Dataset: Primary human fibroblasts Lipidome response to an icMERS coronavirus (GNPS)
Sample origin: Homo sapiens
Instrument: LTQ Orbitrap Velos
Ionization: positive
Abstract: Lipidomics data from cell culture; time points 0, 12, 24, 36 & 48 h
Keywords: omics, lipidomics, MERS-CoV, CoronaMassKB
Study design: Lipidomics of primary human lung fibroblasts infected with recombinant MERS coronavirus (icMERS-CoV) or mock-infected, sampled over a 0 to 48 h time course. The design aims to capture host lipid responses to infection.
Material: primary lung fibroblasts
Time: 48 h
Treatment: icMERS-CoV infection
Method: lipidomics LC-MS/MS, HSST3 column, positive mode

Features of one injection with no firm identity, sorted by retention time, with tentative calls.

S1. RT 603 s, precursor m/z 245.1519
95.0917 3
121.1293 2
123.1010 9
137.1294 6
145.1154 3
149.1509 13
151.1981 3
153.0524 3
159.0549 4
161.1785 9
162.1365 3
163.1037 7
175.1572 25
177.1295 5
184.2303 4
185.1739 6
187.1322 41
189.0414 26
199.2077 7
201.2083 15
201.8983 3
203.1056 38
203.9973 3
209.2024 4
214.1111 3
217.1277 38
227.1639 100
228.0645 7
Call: Best ion formula, uncertain: C16H21O2+. This ion alone may not settle the call. Some main peaks are unassigned, so the spectrum may be mixed.

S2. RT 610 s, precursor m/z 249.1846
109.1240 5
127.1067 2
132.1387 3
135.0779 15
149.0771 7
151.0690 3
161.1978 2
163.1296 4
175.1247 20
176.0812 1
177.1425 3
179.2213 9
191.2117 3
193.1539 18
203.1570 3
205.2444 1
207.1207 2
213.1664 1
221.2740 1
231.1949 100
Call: The ion is C16H25O2+. This scan alone may not settle the call. Some main peaks are unassigned, so the spectrum may be mixed.

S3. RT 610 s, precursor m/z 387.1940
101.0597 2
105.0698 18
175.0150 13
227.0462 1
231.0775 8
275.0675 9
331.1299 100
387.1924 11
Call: Neutral losses: C4H8 to 331.1299. By mass alone: 105.0698 C8H9+. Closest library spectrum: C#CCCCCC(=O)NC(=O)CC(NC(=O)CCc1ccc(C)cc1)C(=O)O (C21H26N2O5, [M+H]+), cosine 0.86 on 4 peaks; too weak to name it.

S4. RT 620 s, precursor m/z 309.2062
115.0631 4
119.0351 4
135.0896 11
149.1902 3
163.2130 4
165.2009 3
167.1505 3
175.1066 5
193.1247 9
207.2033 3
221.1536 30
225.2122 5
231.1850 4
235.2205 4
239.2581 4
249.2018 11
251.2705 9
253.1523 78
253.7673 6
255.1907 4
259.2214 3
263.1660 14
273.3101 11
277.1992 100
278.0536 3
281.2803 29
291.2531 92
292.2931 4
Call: The ion is C18H29O4+. This scan alone may not settle the call. Some main peaks are unassigned, so the spectrum may be mixed.

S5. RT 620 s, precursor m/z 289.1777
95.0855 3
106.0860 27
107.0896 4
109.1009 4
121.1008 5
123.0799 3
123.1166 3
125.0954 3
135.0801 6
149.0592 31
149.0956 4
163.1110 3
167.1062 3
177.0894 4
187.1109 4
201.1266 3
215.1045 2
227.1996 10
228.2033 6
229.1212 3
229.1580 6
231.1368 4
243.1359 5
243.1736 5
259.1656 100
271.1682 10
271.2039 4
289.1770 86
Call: Best ion formula, uncertain: C18H25O3+. This scan alone may not settle the call.

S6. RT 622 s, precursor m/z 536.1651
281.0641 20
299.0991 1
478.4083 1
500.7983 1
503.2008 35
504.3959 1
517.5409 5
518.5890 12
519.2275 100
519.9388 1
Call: Likely siloxane background ion. This scan alone may not settle the call.

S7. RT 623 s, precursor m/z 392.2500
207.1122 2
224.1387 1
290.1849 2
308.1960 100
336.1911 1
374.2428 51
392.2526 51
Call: Candidate ion formulas, none certain: C19H35N3NaO4+, score 0.19.

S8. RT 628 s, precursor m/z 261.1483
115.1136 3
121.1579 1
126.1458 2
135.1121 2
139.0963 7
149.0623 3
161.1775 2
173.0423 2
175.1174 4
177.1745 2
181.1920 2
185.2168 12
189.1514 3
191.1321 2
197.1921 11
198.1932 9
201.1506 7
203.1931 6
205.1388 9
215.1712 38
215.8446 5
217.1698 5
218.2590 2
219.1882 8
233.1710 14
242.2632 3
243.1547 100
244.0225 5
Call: The ion is C16H21O3+. This scan alone may not settle the call. Some main peaks are unassigned, so the spectrum may be mixed.

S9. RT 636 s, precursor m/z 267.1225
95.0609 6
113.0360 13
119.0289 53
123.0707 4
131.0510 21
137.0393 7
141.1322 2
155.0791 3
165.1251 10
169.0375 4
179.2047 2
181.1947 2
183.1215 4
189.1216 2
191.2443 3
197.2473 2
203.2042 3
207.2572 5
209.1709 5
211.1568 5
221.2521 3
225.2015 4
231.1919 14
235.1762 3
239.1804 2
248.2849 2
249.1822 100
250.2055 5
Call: Best ion formula, uncertain: C14H19O5+. This scan alone may not settle the call. Some main peaks are unassigned, so the spectrum may be mixed.

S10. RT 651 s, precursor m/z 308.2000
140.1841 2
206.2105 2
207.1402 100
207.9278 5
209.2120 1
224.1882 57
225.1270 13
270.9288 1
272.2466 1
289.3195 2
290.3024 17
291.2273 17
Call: Best ion formula, uncertain: C21H26NO+. This scan alone may not settle the call. Some main peaks are unassigned, so the spectrum may be mixed.

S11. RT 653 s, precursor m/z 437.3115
207.1123 1
210.1847 3
227.2112 2
290.1857 1
308.1961 81 C16H26N3O3+
374.2429 48 C21H32N3O3+
392.2532 100 C21H34N3O4+
Call: Best ion formula, uncertain: C23H41N4O4+.

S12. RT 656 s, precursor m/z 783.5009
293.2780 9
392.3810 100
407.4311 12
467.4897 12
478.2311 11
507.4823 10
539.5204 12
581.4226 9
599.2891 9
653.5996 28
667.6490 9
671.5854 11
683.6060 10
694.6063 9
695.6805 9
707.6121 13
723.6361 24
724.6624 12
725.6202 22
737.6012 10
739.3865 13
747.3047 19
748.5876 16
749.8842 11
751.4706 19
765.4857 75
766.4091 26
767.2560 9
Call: Neutral losses: H2O to 765.4857, CH4O to 751.4706.

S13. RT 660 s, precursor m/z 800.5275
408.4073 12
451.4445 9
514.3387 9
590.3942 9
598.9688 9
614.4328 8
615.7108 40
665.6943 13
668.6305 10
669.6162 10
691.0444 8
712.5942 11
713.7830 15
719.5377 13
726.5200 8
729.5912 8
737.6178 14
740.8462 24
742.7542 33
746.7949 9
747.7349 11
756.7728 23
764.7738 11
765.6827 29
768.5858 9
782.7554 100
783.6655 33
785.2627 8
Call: Best ion formula, uncertain: C42H70N7O8+. This ion alone may not settle the call. Some main peaks are unassigned, so the spectrum may be mixed.

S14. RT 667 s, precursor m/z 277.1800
109.1010 3
127.1115 2
135.0803 1
137.0594 3
149.0594 2
155.1064 3
165.0543 21 C9H9O3+
165.0911 1
175.1114 2
177.0907 1
191.1062 2
193.1218 7 C12H17O2+
221.1167 100 C13H17O3+
221.1612 1
249.1843 2
259.1689 2
277.1790 77 C17H25O3+ precursor
Call: C17H25O3+; most likely C17H24O3 as [M+H]+. No structure assigned.

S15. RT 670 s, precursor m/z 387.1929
101.0595 2
175.0148 13
227.0460 1
231.0772 8 C12H11N2O3+
275.0671 10 C13H11N2O5+
331.1296 100 C17H19N2O5+
387.1921 12 C21H27N2O5+ precursor
Call: Best ion formula, uncertain: C21H27N2O5+. This ion alone may not settle the call.

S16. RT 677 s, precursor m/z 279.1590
95.0854 3
107.0854 1
109.1011 4 C8H13+
111.0805 2
121.1011 4
123.0802 1
123.1164 3
135.1166 2
137.0958 11 C9H13O+
137.1320 1
139.1115 4 C9H15O+
149.0231 100 C8H5O3+
149.0596 2
149.1328 3
151.1115 4
151.1476 2
173.1321 1
177.1268 2
191.1425 2
193.1579 3
203.1785 2
219.1733 2
221.1894 2
222.1202 3
223.1220 3
243.2097 2
261.1837 2
261.2206 7
Call: C16H23O4+; most likely C16H22O4 as [M+H]+. No structure assigned.
Structure candidates for C16H22O4 [M+H]+, most likely first: Dibutyl phthalate, CCCCOC(=O)c1ccccc1C(=O)OCCCC 0.30; Diisobutyl phthalate, CC(C)COC(=O)c1ccccc1C(=O)OCC(C)C 0.07; MEHP, CCCCC(CC)COC(=O)c1ccccc1C(=O)O 0.05; other 0.58

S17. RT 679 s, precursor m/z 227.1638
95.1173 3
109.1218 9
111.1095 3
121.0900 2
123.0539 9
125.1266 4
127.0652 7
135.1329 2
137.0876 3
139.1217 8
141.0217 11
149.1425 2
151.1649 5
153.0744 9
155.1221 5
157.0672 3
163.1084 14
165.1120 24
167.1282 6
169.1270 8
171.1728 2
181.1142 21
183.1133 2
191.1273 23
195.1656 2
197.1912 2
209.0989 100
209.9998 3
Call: The ion is C13H23O3+. This scan alone may not settle the call. Some main peaks are unassigned, so the spectrum may be mixed.

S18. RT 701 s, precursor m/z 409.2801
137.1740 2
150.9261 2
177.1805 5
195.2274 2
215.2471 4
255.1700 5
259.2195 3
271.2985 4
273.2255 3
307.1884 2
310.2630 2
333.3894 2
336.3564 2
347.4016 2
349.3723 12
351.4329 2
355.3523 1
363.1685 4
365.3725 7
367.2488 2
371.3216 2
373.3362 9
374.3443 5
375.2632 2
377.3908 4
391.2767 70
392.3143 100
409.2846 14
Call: The ion is C21H37N4O4+. This ion alone may not settle the call. Some main peaks are unassigned, so the spectrum may be mixed.

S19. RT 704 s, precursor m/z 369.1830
105.0696 2
109.1008 1
119.0488 4
123.1168 1
135.0800 1
149.0444 5
149.0593 3
167.0553 1
175.0149 5
227.0457 3
256.1495 1
257.0565 18 C13H9N2O4+
281.0493 1
299.0606 2
313.1189 100 C17H17N2O4+
327.0771 9
Call: Best ion formula, uncertain: C21H25N2O4+.
